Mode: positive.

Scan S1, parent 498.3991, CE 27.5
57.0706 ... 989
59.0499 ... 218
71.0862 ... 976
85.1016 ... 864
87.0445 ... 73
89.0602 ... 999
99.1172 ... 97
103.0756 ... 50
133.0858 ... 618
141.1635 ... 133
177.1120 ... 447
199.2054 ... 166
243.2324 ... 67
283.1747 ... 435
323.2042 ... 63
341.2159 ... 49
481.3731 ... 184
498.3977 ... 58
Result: [M+NH4]+ of C25H52O8; a weak lead is CCCCCCCCCCCOCCOCCOCCOCCOCCOCCOCCO or something close to it. Class: Organooxygen compounds. (p = 0.52).
Chance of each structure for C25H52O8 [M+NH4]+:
CCCCCCCCCCOCC(C)OCCOCCOCCOCCOCCOCCO 30%
CCCCCCCCCCCOCCOCCOCCOCCOCCOCCOCCO 12%
other 58%
Assigned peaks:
57.0706: C4H9+
59.0499: C3H7O+
71.0862: C5H11+
85.1016: C6H13+
87.0445: C4H7O2+
89.0602: C4H9O2+
99.1172: C7H15+
103.0756: C5H11O2+
133.0858: C6H13O3+
141.1635: C10H21+
177.1120: C8H17O4+
199.2054: C13H27O+
243.2324: C15H31O2+
283.1747: C12H27O7+
481.3731: C25H53O8+ (loss of NH3)
498.3977: C25H56NO8+ precursor

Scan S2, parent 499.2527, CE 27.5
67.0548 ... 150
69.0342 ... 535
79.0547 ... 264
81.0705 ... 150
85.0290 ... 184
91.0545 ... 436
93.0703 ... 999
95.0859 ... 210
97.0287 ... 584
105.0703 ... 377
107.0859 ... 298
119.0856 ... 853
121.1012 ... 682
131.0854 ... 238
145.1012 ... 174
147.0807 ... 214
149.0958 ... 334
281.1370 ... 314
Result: Tentative composition C25H39O10+. (p = 0.65).
Assigned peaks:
67.0548: C5H7+
69.0342: C4H5O+
79.0547: C6H7+
81.0705: C6H9+
85.0290: C4H5O2+
91.0545: C7H7+
93.0703: C7H9+
95.0859: C7H11+
97.0287: C5H5O2+
105.0703: C8H9+
107.0859: C8H11+
119.0856: C9H11+
121.1012: C9H13+
131.0854: C10H11+
145.1012: C11H13+
147.0807: C10H11O+
149.0958: C10H13O+

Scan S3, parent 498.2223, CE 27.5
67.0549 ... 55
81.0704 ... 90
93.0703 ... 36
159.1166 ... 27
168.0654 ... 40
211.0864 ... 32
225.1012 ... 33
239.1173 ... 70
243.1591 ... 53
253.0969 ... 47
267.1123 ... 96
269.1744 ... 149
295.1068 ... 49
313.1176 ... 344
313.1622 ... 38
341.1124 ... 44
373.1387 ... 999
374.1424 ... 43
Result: Low-mass fragments fit 81.0704 C6H9+, 67.0549 C5H7+.

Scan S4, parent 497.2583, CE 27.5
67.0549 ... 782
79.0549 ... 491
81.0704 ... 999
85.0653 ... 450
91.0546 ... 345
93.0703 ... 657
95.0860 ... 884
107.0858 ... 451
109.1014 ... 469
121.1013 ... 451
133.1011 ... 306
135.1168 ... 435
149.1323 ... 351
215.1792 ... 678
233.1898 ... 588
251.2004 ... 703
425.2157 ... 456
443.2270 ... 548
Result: Tentative composition C22H41O12+. (p = 0.59).
Assigned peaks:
67.0549: C5H7+
79.0549: C6H7+
81.0704: C6H9+
85.0653: C5H9O+
91.0546: C7H7+
93.0703: C7H9+
95.0860: C7H11+
107.0858: C8H11+
109.1014: C8H13+
121.1013: C9H13+
133.1011: C10H13+
135.1168: C10H15+
149.1323: C11H17+
215.1792: C16H23+
233.1898: C16H25O+
251.2004: C16H27O2+
443.2270: C22H35O9+ (loss of 3 H2O)

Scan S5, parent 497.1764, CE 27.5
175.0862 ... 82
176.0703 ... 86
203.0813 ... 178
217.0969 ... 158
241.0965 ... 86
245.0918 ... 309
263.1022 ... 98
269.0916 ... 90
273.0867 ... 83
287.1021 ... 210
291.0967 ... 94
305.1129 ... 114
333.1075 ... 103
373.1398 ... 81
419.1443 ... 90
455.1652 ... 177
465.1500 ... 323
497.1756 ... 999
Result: Reads as metal adduct ion. (p = 0.56).

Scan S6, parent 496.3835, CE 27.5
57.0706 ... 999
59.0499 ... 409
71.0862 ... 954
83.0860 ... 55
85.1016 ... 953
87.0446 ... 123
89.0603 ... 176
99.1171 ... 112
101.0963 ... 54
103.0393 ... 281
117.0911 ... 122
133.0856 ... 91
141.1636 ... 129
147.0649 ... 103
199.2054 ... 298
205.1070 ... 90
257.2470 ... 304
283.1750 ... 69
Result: Tentative composition C25H54NO8+. (p = 0.66).
Assigned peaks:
57.0706: C4H9+
59.0499: C3H7O+
71.0862: C5H11+
83.0860: C6H11+
85.1016: C6H13+
87.0446: C4H7O2+
89.0603: C4H9O2+
99.1171: C7H15+
101.0963: C6H13O+
103.0393: C4H7O3+
117.0911: C6H13O2+
133.0856: C6H13O3+
141.1636: C10H21+
147.0649: C6H11O4+
199.2054: C13H27O+
205.1070: C9H17O5+
257.2470: C16H33O2+
283.1750: C12H27O7+

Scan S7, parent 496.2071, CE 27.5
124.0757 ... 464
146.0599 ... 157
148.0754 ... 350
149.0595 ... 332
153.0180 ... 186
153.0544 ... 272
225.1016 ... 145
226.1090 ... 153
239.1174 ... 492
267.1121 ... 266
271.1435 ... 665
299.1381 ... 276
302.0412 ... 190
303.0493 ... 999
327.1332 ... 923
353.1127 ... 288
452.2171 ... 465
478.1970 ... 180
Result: Likely formula C26H29N3O7 ([M+H]+, ion C26H30N3O7+). Class: Tetrapyrroles and derivatives. (p = 0.86).
Assigned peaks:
124.0757: C7H10NO+
146.0599: C9H8NO+
148.0754: C9H10NO+
149.0595: C9H9O2+
153.0180: C7H5O4+
153.0544: C8H9O3+
225.1016: C14H13N2O+
239.1174: C15H15N2O+
267.1121: C16H15N2O2+
271.1435: C16H19N2O2+
302.0412: C13H8N3O6+
303.0493: C15H11O7+
327.1332: C18H19N2O4+
353.1127: C19H17N2O5+
452.2171: C25H30N3O5+ (loss of CO2)
478.1970: C26H28N3O6+ (loss of H2O)

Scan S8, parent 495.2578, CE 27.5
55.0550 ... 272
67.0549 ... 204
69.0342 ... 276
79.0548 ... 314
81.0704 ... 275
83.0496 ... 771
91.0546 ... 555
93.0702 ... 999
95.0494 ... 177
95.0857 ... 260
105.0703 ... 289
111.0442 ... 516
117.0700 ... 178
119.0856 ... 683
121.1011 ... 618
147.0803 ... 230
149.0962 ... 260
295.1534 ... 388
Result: Low-mass fragments fit 149.0962 C10H13O+, 121.1011 C9H13+, 119.0856 C9H11+, 117.0700 C9H9+, 111.0442 C6H7O2+, 105.0703 C8H9+, 95.0857 C7H11+, 95.0494 C6H7O+, 93.0702 C7H9+, 91.0546 C7H7+, 83.0496 C5H7O+, 81.0704 C6H9+, 79.0548 C6H7+, 67.0549 C5H7+.

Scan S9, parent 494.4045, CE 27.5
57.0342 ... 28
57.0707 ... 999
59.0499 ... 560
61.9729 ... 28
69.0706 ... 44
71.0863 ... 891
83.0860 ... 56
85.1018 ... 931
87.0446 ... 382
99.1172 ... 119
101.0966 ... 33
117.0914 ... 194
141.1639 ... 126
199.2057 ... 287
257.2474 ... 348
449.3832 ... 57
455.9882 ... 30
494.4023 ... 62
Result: Likely formula C26H52O7 ([M+NH4]+, ion C26H56NO7+). (p = 0.81).
Assigned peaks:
57.0707: C4H9+
59.0499: C3H7O+
69.0706: C5H9+
71.0863: C5H11+
83.0860: C6H11+
85.1018: C6H13+
87.0446: C4H7O2+
99.1172: C7H15+
117.0914: C6H13O2+
141.1639: C10H21+
199.2057: C13H27O+
257.2474: C16H33O2+
449.3832: C25H53O6+ (loss of CH3NO)
494.4023: C26H56NO7+ precursor

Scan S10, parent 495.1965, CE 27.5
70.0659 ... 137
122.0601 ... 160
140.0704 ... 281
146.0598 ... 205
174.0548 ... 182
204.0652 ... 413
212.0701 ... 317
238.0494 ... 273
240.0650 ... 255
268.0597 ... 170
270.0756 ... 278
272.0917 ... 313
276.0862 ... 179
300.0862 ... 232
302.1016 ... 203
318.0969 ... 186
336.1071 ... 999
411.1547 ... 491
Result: Formula candidates: C23H31N2O10+ 0.71. Top candidate: [M+H]+ of C23H30N2O10. Assuming C23H31N2O10+: fragments: 411.1547 C22H23N2O6+, 336.1071 C16H18NO7+, 318.0969 C16H16NO6+, 302.1016 C16H16NO5+, 300.0862 C16H14NO5+, 276.0862 C14H14NO5+, 272.0917 C15H14NO4+, 270.0756 C15H12NO4+, 268.0597 C15H10NO4+, 240.0650 C14H10NO3+, 238.0494 C14H8NO3+, 212.0701 C13H10NO2+, 204.0652 C11H10NO3+, 174.0548 C10H8NO2+, 146.0598 C9H8NO+, 140.0704 C7H10NO2+, 122.0601 C7H8NO+, 70.0659 C4H8N+.

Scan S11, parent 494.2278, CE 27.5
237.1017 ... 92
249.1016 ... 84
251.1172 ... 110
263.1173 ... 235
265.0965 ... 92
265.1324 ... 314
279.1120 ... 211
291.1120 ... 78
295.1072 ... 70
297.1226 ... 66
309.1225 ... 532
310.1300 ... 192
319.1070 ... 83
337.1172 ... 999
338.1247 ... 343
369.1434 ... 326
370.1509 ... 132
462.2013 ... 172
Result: Likely formula C27H31N3O6 ([M+H]+, ion C27H32N3O6+).

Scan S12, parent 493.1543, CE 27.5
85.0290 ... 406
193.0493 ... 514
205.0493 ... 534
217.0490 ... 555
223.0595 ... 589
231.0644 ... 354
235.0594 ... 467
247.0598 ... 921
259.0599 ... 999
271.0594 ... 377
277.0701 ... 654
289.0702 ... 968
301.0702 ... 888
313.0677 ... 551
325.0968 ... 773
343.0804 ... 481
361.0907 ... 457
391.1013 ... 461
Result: Low-mass fragments fit 85.0290 C4H5O2+.

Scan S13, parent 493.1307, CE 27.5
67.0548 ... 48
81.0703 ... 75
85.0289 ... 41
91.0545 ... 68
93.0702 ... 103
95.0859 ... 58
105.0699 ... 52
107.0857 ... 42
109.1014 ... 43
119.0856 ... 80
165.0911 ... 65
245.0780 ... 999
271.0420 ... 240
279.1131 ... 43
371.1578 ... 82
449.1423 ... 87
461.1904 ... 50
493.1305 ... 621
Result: Low-mass fragments fit 119.0856 C9H11+, 105.0699 C8H9+, 95.0859 C7H11+, 93.0702 C7H9+, 91.0545 C7H7+, 81.0703 C6H9+. Formula candidates: C18H25N2O14+ 0.17.

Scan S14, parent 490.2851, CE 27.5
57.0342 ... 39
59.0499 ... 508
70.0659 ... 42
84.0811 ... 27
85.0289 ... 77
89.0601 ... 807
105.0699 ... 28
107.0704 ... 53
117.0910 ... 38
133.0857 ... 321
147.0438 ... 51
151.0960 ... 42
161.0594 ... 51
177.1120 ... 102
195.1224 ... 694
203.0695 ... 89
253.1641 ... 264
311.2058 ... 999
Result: Tentative composition C20H44NO12+. This spectrum alone may not be enough to confirm it. (p = 0.63).
Assigned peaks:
59.0499: C3H7O+
85.0289: C4H5O2+
89.0601: C4H9O2+
107.0704: C4H11O3+
133.0857: C6H13O3+
147.0438: C9H7O2+
151.0960: C6H15O4+
161.0594: C10H9O2+
177.1120: C8H17O4+
195.1224: C8H19O5+
203.0695: C12H11O3+
253.1641: C11H25O6+
311.2058: C14H31O7+

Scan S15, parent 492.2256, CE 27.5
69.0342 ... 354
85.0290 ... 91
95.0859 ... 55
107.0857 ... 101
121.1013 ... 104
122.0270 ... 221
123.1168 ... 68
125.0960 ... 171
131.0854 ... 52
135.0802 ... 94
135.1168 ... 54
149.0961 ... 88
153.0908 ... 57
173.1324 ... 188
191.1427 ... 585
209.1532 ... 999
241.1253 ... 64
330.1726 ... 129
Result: Likely formula C22H37NO9S ([M+H]+, ion C22H38NO9S+). (p = 0.76).
Assigned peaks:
69.0342: C4H5O+
85.0290: C4H5O2+
95.0859: C7H11+
107.0857: C8H11+
121.1013: C9H13+
122.0270: C3H8NO2S+
123.1168: C9H15+
125.0960: C8H13O+
131.0854: C10H11+
135.0802: C9H11O+
135.1168: C10H15+
149.0961: C10H13O+
153.0908: C9H13O2+
173.1324: C13H17+
191.1427: C13H19O+
209.1532: C13H21O2+
241.1253: C13H21O2S+
330.1726: C16H28NO4S+

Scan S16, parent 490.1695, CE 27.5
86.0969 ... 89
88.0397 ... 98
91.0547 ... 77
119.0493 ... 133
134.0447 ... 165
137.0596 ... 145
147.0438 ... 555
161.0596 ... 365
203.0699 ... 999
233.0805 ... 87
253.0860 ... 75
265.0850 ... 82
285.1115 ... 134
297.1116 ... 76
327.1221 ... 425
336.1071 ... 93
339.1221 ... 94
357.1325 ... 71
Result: Tentative composition C24H28NO10+. (p = 0.59).
Assigned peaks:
91.0547: C7H7+
119.0493: C8H7O+
137.0596: C8H9O2+
147.0438: C9H7O2+
161.0596: C10H9O2+
203.0699: C12H11O3+
233.0805: C13H13O4+
253.0860: C16H13O3+
285.1115: C17H17O4+
297.1116: C18H17O4+
327.1221: C19H19O5+
336.1071: C16H18NO7+
339.1221: C20H19O5+
357.1325: C20H21O6+

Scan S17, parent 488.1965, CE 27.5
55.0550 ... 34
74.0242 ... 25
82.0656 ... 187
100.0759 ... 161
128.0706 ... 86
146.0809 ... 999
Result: Tentative composition C18H34NO14+. (p = 0.58).
Assigned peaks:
82.0656: C5H8N+
100.0759: C5H10NO+
128.0706: C6H10NO2+
146.0809: C6H12NO3+

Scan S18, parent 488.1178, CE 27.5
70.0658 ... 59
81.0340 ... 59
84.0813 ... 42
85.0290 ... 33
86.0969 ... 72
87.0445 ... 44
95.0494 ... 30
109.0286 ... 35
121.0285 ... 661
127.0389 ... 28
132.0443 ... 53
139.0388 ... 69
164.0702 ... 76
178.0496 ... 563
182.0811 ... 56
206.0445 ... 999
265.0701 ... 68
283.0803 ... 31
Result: Formula candidates: C23H22NO11+ 0.89. Assuming C23H22NO11+: main product ions: 265.0701 C13H13O6+, 206.0445 C10H8NO4+, 182.0811 C9H12NO3+, 178.0496 C9H8NO3+, 164.0702 C9H10NO2+, 139.0388 C7H7O3+, 121.0285 C7H5O2+, 87.0445 C4H7O2+, 81.0340 C5H5O+.

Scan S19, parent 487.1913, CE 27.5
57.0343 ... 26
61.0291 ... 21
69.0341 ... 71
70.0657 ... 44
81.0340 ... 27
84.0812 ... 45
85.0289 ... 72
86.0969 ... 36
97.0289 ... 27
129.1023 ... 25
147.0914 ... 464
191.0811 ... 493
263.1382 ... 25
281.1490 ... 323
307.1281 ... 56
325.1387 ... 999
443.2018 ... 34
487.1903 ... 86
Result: Likely formula C21H30N2O11 ([M+H]+, ion C21H31N2O11+). (p = 0.74).
Assigned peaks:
69.0341: C4H5O+
70.0657: C4H8N+
84.0812: C5H10N+
85.0289: C4H5O2+
147.0914: C9H11N2+
191.0811: C10H11N2O2+
281.1490: C14H21N2O4+
307.1281: C15H19N2O5+
325.1387: C15H21N2O6+
487.1903: C21H31N2O11+ precursor

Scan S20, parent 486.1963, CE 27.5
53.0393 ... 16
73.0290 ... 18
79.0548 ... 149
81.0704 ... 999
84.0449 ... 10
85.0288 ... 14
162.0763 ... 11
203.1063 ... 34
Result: Formula candidates: C22H32NO11+ 0.89. Top candidate: [M+NH4]+ of C22H28O11. Assuming C22H32NO11+: fragment formulas: 81.0704 C6H9+, 79.0548 C6H7+.

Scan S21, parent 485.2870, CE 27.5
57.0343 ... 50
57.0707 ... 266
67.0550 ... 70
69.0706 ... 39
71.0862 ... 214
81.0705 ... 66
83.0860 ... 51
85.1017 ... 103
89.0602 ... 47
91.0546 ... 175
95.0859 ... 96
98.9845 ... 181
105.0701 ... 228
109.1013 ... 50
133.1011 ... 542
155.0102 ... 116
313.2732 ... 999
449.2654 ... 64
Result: A weak lead: LPG 16:0, C22H45O9P, [M+H]+. (p = 0.65).
Assigned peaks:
57.0343: C3H5O+
57.0707: C4H9+
67.0550: C5H7+
71.0862: C5H11+
81.0705: C6H9+
83.0860: C6H11+
85.1017: C6H13+
89.0602: C4H9O2+
91.0546: C7H7+
95.0859: C7H11+
98.9845: H4O4P+
105.0701: C8H9+
109.1013: C8H13+
133.1011: C10H13+
155.0102: C3H8O5P+
313.2732: C19H37O3+
449.2654: C22H42O7P+ (loss of 2 H2O)

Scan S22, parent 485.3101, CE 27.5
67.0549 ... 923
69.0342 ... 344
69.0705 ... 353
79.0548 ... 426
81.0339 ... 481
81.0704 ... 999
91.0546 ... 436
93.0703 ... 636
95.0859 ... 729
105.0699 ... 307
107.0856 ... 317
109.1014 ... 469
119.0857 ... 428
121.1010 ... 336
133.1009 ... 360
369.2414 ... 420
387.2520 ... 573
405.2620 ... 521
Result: Tentative composition C26H45O8+. (p = 0.81).
Assigned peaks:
67.0549: C5H7+
69.0342: C4H5O+
69.0705: C5H9+
79.0548: C6H7+
81.0339: C5H5O+
81.0704: C6H9+
91.0546: C7H7+
93.0703: C7H9+
95.0859: C7H11+
105.0699: C8H9+
107.0856: C8H11+
109.1014: C8H13+
119.0857: C9H11+
121.1010: C9H13+
133.1009: C10H13+
369.2414: C24H33O3+
387.2520: C24H35O4+ (loss of C2H10O4)

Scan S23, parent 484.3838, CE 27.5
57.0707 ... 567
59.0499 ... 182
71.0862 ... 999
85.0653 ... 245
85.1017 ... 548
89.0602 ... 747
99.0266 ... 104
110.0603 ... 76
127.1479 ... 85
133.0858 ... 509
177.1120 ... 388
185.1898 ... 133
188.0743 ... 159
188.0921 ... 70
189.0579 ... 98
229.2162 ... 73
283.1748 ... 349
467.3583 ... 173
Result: [M+NH4]+ of C24H50O8; a weak lead is CCCCCCCCCCOCCOCCOCCOCCOCCOCCOCCO or something close to it. Class: Organooxygen compounds. (p = 0.62).
Chance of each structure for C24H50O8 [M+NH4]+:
CCCCCCCCCCOCCOCCOCCOCCOCCOCCOCCO 62%
CC(C)CCCCCCCOCCOCCOCCOCCOCCOCCOCCO 3%
other 35%
Assigned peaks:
57.0707: C4H9+
59.0499: C3H7O+
71.0862: C5H11+
85.0653: C5H9O+
85.1017: C6H13+
89.0602: C4H9O2+
127.1479: C9H19+
133.0858: C6H13O3+
177.1120: C8H17O4+
185.1898: C12H25O+
188.0921: C8H14NO4+
229.2162: C14H29O2+
283.1748: C12H27O7+
467.3583: C24H51O8+ (loss of NH3)

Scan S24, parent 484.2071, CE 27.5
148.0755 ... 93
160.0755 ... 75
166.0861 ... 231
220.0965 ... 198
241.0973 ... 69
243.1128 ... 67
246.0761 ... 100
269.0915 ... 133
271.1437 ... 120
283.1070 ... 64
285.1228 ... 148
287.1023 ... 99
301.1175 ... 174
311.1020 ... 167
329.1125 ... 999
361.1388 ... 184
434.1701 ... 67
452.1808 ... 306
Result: Tentative composition C25H30N3O7+. (p = 0.77).
Assigned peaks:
148.0755: C9H10NO+
160.0755: C10H10NO+
166.0861: C9H12NO2+
220.0965: C12H14NO3+
241.0973: C14H13N2O2+
243.1128: C14H15N2O2+
246.0761: C13H12NO4+
269.0915: C15H13N2O3+
271.1437: C16H19N2O2+
283.1070: C16H15N2O3+
285.1228: C16H17N2O3+
287.1023: C15H15N2O4+
301.1175: C16H17N2O4+
311.1020: C17H15N2O4+
329.1125: C17H17N2O5+
361.1388: C18H21N2O6+
434.1701: C24H24N3O5+ (loss of CH6O2)
452.1808: C24H26N3O6+ (loss of CH4O)

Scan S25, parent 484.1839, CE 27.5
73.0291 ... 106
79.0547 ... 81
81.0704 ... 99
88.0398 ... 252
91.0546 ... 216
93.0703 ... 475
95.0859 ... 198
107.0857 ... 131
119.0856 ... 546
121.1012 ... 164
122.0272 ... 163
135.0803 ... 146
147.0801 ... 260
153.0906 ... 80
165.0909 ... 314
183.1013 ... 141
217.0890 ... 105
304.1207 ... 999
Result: Losses from the precursor: C6H12O6 to 304.1207. Formula candidates: C19H34NO11S+ 0.89. Assuming C19H34NO11S+: main product ions: 304.1207 C13H22NO5S+, 217.0890 C10H17O3S+, 183.1013 C10H15O3+, 165.0909 C10H13O2+, 153.0906 C9H13O2+, 147.0801 C10H11O+, 135.0803 C9H11O+, 122.0272 C3H8NO2S+, 121.1012 C9H13+, 119.0856 C9H11+, 107.0857 C8H11+, 95.0859 C7H11+, 93.0703 C7H9+, 91.0546 C7H7+, 88.0398 C3H6NO2+, 81.0704 C6H9+, 79.0547 C6H7+, 73.0291 C3H5O2+.

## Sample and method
Species named by the depositors: Pithecellobium dulce
Mass spectrometer: Q Exactive
Data set: Reference metabolome of Pithecellobium dulce, several tissues, redundant spectra removed
